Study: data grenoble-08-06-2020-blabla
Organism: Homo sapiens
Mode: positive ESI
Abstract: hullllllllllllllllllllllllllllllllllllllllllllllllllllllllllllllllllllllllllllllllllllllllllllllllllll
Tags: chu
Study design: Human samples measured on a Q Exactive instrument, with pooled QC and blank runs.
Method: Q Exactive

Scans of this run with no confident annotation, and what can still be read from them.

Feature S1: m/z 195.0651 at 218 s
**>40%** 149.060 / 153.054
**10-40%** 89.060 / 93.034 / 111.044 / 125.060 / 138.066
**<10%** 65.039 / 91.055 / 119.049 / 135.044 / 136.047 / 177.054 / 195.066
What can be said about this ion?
[M+H]+ of C10H10O4; a weak lead is Vanillin acetate, COc1cc(C=O)ccc1OC(C)=O or something close to it. (p = 0.53).
Structure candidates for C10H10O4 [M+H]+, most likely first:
Vanillin acetate, COc1cc(C=O)ccc1OC(C)=O 37%
(5-formyl-2-methoxyphenyl) acetate, COc1ccc(C=O)cc1OC(C)=O 7%
something else 56%
Peak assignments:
195.066 precursor
177.054 C10H9O3+ (loss of H2O)
153.054 C8H9O3+ (loss of C2H2O)
149.060 C9H9O2+ (loss of CH2O2)
135.044 C8H7O2+ (loss of C2H4O2)
125.060 C7H9O2+ (loss of C3H2O2)
119.049 C8H7O+ (loss of C2H4O3)
111.044 C6H7O2+ (loss of C4H4O2)
93.034 C6H5O+ (loss of C4H6O3)
91.055 C7H7+ (loss of C3H4O4)
65.039 C5H5+ (loss of C5H6O4)

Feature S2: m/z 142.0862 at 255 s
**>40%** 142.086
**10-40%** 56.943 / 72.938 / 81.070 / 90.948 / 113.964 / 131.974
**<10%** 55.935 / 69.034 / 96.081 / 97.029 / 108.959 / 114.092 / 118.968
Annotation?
Ion formula probably C7H12NO2+. Much of the strong signal is not assigned to this ion.

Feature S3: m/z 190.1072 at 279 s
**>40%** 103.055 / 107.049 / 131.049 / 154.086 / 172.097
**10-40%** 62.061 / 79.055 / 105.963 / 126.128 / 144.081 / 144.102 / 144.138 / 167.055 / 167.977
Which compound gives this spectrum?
Ion formula probably C8H16NO4+. The call may need more than this one scan. (p = 0.75).
Peak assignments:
172.097 C8H14NO3+ (loss of H2O)
154.086 C8H12NO2+ (loss of 2 H2O)
144.102 C7H14NO2+ (loss of CH2O2)
107.049 C7H7O+ (loss of CH9NO3)
79.055 C6H7+ (loss of C2H9NO4)
62.061 C2H8NO+ (loss of C6H8O3)

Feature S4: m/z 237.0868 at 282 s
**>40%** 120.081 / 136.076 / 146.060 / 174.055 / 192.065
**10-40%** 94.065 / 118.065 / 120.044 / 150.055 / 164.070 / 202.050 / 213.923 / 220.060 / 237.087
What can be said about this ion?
Likely Formylkynurenine, NC(CC(=O)c1ccccc1NC=O)C(=O)O (C11H12N2O4, [M+H]+). (p = 0.78).
Structure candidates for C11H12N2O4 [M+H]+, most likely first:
Formylkynurenine, NC(CC(=O)c1ccccc1NC=O)C(=O)O 78%
4-(2-aminophenyl)-2-formamido-4-oxobutanoic acid, Nc1ccccc1C(=O)CC(NC=O)C(=O)O 5%
something else 17%
Peak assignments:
237.087 precursor
202.050 C11H8NO3+ (loss of H2O + NH3)
192.065 C10H10NO3+ (loss of CH3NO)
174.055 C10H8NO2+ (loss of CH5NO2)
164.070 C9H10NO2+ (loss of C2H3NO2)
150.055 C8H8NO2+ (loss of C3H5NO2)
146.060 C9H8NO+ (loss of C2H5NO3)
136.076 C8H10NO+ (loss of C3H3NO3)
120.081 C8H10N+ (loss of C3H3NO4)
120.044 C7H6NO+ (loss of C4H7NO3)
118.065 C8H8N+ (loss of C3H5NO4)
94.065 C6H8N+ (loss of C5H5NO4)

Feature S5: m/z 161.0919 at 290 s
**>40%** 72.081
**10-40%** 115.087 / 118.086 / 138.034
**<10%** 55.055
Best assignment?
Likely N-carbamoyl-valine, CC(C)C(NC(N)=O)C(=O)O (C6H12N2O3, [M+H]+). (p = 0.79).
Structure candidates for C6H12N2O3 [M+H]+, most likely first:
N-carbamoyl-valine, CC(C)C(NC(N)=O)C(=O)O 79%
something else 21%
Peak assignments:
118.086 C5H12NO2+ (loss of HNCO)
115.087 C5H11N2O+ (loss of CH2O2)
72.081 C4H10N+ valine immonium
55.055 C4H7+ (loss of C2H6N2O3)

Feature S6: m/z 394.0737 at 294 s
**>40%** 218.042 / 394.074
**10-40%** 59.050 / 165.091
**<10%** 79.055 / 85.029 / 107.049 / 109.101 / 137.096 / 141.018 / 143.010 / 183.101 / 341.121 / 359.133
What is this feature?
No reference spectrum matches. No formula scored well. Losses from the precursor: C6H8O6 to 218.042. By mass alone: 109.101 C8H13+, 107.049 C7H7O+, 85.029 C4H5O2+, 79.055 C6H7+.

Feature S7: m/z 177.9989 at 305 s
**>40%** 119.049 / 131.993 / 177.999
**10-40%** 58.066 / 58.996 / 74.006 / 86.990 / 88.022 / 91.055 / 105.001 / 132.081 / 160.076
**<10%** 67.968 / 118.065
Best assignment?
Ion formula probably C5H8NO2S2+. The call may need more than this one scan. (p = 0.83).
Structure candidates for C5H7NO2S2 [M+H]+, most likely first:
CSC1=NC(C(=O)O)CS1 (in silico) 11%
something else 89%
Peak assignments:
177.999 precursor
131.993 C4H6NS2+ (loss of CH2O2)
105.001 C3H5O2S+ (loss of C2H3NS)
88.022 C3H6NS+ (loss of C2H2O2S)
86.990 C3H3OS+ (loss of C2H5NOS)
74.006 C2H4NS+ (loss of C3H4O2S)
58.996 C2H3S+ (loss of C3H5NO2S)
58.066 C3H8N+ (loss of C2O2S2)

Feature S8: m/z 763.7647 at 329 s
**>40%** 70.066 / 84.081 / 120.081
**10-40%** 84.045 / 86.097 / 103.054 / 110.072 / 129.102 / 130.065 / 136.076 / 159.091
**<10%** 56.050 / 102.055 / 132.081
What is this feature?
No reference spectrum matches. No formula scored well. By mass alone: 136.076 C8H10NO+, 132.081 C9H10N+, 130.065 C9H8N+, 129.102 C6H13N2O+, 120.081 C8H10N+, 110.072 C5H8N3+, 103.054 C8H7+, 102.055 C4H8NO2+, 86.097 C5H12N+, 84.081 C5H10N+, 84.045 C4H6NO+.

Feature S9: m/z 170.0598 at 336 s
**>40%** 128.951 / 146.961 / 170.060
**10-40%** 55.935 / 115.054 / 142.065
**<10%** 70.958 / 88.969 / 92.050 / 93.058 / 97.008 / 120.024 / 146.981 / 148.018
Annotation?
Composition C11H8NO+; not identified further. May be an in-source fragment.

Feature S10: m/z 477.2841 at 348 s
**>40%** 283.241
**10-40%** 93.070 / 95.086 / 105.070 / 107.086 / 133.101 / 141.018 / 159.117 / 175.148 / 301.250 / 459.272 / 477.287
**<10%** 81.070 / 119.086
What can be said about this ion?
Ion formula probably C27H41O7+.

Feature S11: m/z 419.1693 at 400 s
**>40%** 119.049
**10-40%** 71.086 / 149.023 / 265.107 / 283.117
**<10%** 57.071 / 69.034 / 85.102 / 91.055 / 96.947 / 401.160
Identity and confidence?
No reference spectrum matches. No formula scored well. By mass alone: 149.023 C8H5O3+, 91.055 C7H7+, 85.102 C6H13+, 71.086 C5H11+.

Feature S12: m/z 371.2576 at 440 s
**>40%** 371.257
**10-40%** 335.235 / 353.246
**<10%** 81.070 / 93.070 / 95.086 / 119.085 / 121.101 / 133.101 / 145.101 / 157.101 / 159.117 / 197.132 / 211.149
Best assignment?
Composition C24H35O3+; not identified further. Likely class: Steroids and steroid derivatives. (p = 1.00).
Peak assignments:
371.257 precursor
211.149 C16H19+ (loss of C8H16O3)
159.117 C12H15+
157.101 C12H13+
145.101 C11H13+
133.101 C10H13+
121.101 C9H13+
119.085 C9H11+
95.086 C7H11+
93.070 C7H9+
81.070 C6H9+

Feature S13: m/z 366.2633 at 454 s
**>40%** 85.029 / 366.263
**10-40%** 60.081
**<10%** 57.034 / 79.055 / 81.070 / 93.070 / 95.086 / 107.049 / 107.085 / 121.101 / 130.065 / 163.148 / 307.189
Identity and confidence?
A weak lead: CAR 14:3, C21H35NO4, [M+H]+. (p = 0.67).
Peak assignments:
366.263 precursor
163.148 C12H19+
130.065 C9H8N+
121.101 C9H13+
107.085 C8H11+
107.049 C7H7O+
95.086 C7H11+
93.070 C7H9+
85.029 C4H5O2+
81.070 C6H9+
79.055 C6H7+
60.081 C3H10N+
57.034 C3H5O+

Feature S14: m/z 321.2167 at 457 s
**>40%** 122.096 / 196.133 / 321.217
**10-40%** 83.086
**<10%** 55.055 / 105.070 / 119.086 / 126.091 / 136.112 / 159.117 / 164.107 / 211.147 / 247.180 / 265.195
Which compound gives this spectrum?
Likely formula C18H28N2O3 ([M+H]+, ion C18H29N2O3+). (p = 0.82).
Peak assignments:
321.217 precursor
196.133 C11H18NO2+ (loss of C7H11NO)
164.107 C10H14NO+ (loss of C8H15NO2)
159.117 C12H15+ (loss of C6H14N2O3)
136.112 C9H14N+ (loss of C9H15NO3)
126.091 C7H12NO+ (loss of C11H17NO2)
122.096 C8H12N+ (loss of C10H17NO3)
119.086 C9H11+
105.070 C8H9+
83.086 C6H11+
55.055 C4H7+

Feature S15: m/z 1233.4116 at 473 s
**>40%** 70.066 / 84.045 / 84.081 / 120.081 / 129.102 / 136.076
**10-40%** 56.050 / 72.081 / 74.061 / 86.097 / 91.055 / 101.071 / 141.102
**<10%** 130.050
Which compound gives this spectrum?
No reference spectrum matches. No formula scored well. By mass alone: 141.102 C7H13N2O+, 136.076 C8H10NO+, 130.050 C5H8NO3+, 129.102 C6H13N2O+, 120.081 C8H10N+, 101.071 C4H9N2O+, 91.055 C7H7+, 86.097 C5H12N+, 84.081 C5H10N+, 84.045 C4H6NO+, 74.061 C3H8NO+, 72.081 C4H10N+.

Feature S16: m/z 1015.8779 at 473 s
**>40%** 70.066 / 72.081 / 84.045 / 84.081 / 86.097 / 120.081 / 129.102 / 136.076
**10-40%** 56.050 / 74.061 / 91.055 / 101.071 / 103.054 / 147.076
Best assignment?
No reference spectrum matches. No formula scored well. By mass alone: 136.076 C8H10NO+, 129.102 C6H13N2O+, 120.081 C8H10N+, 103.054 C8H7+, 101.071 C4H9N2O+, 91.055 C7H7+, 86.097 C5H12N+, 84.081 C5H10N+, 84.045 C4H6NO+, 74.061 C3H8NO+, 72.081 C4H10N+, 70.066 C4H8N+.

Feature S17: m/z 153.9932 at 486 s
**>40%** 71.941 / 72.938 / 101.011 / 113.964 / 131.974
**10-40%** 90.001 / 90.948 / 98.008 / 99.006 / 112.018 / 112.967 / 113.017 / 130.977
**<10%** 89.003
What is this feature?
Reads as inorganic or metal-containing ion. (p = 0.80)

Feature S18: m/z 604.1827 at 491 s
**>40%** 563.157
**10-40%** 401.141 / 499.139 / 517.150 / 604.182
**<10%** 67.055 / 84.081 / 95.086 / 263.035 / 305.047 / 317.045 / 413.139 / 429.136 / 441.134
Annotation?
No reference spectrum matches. No formula scored well. By mass alone: 95.086 C7H11+, 84.081 C5H10N+, 67.055 C5H7+.

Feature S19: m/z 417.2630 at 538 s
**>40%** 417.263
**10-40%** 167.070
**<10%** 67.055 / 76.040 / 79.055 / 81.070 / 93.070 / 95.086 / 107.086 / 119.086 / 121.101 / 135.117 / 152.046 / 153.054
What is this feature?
Likely formula C25H36O5 ([M+H]+, ion C25H37O5+). (p = 0.75).
Peak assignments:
417.263 precursor
167.070 C9H11O3+
153.054 C8H9O3+
135.117 C10H15+
121.101 C9H13+
119.086 C9H11+
107.086 C8H11+
95.086 C7H11+
93.070 C7H9+
81.070 C6H9+
79.055 C6H7+
67.055 C5H7+

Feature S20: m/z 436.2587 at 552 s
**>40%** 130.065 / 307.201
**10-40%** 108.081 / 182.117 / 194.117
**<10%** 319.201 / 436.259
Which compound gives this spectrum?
Likely formula C26H33N3O3 ([M+H]+, ion C26H34N3O3+). (p = 0.76).
Structure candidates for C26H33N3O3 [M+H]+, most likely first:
COc1ccc(N2CCC(C=O)(CCCNCc3c[nH]c4ccccc34)CC2)cc1OC 13%
something else 87%
Peak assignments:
436.259 precursor
194.117 C11H16NO2+
182.117 C10H16NO2+
130.065 C9H8N+
108.081 C7H10N+

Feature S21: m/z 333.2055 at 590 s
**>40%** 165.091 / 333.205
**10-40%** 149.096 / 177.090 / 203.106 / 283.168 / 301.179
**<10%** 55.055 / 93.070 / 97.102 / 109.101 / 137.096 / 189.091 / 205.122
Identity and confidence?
Likely formula C20H28O4 ([M+H]+, ion C20H29O4+). (p = 0.84).
Peak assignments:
333.205 precursor
205.122 C13H17O2+ (loss of C7H12O2)
203.106 C13H15O2+ (loss of C7H14O2)
189.091 C12H13O2+ (loss of C8H16O2)
165.091 C10H13O2+ (loss of C10H16O2)
149.096 C10H13O+ (loss of C10H16O3)
137.096 C9H13O+ (loss of C11H16O3)
109.101 C8H13+
97.102 C7H13+
93.070 C7H9+
55.055 C4H7+

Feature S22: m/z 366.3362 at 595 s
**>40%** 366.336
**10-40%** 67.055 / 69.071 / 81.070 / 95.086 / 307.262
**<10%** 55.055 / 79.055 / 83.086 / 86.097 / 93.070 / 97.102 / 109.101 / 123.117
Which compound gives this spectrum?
Composition C23H44NO2+; not identified further. (p = 1.00).
Peak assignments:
366.336 precursor
123.117 C9H15+
109.101 C8H13+
97.102 C7H13+
95.086 C7H11+
93.070 C7H9+
86.097 C5H12N+
83.086 C6H11+
81.070 C6H9+
79.055 C6H7+
69.071 C5H9+
67.055 C5H7+
55.055 C4H7+

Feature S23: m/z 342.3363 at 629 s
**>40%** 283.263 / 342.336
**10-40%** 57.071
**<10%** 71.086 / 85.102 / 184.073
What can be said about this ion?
Composition C21H44NO2+; not identified further.

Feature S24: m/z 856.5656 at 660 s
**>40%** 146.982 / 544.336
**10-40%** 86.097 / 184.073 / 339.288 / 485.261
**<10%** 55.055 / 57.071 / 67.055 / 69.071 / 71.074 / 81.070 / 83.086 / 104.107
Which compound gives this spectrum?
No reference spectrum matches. No formula scored well. By mass alone: 104.107 C5H14NO+, 86.097 C5H12N+, 83.086 C6H11+, 81.070 C6H9+, 67.055 C5H7+.

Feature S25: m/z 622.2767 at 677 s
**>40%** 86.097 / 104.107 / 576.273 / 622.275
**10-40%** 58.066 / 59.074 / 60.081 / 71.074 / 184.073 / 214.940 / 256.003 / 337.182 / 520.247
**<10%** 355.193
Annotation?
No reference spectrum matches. No formula scored well. Losses from the precursor: CH2O2 to 576.273. By mass alone: 104.107 C5H14NO+, 86.097 C5H12N+.

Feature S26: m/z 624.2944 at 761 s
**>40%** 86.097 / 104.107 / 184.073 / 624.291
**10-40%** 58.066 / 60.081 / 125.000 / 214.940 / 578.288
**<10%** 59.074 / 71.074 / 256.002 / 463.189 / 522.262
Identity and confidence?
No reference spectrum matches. No formula scored well. By mass alone: 104.107 C5H14NO+, 86.097 C5H12N+.

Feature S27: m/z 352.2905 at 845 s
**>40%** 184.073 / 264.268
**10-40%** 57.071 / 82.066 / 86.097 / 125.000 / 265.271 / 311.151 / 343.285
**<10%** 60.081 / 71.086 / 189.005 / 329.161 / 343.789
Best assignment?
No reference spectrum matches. No formula scored well. By mass alone: 86.097 C5H12N+, 82.066 C5H8N+.

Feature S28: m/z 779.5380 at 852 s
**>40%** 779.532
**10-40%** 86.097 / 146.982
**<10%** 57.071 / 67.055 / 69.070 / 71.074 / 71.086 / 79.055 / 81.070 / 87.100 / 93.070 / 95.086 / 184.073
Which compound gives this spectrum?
Probably PC 34:3, C42H78NO8P, as [M+Na]+. The selected precursor is its M+1 isotope peak. (p = 0.87)

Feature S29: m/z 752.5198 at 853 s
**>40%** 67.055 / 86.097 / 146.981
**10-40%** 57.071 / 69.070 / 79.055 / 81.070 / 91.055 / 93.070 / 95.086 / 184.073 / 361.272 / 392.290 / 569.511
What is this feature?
Probably PC 32:2, C40H76NO8P, as [M+Na]+. (p = 0.70).
Peak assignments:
361.272 C21H38NaO3+
146.981 C2H5NaO4P+
95.086 C7H11+
93.070 C7H9+
91.055 C7H7+
86.097 C5H12N+
81.070 C6H9+
79.055 C6H7+
69.070 C5H9+
67.055 C5H7+
57.071 C4H9+
